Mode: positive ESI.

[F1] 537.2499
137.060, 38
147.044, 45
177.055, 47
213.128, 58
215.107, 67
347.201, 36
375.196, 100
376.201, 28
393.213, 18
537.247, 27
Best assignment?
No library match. Formula: undetermined. Mass differences fit C6H10O5 to 375.196. RT 3.4 min.

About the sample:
Sample origin: Zea mays
Acquired on: Q-Exactive
Preparation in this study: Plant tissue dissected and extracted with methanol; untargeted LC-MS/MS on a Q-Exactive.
Treatment: untreated control
Extract: methanol
Material: corn plant tissue
Data set: Corn-Bacillus Interaction V
Repository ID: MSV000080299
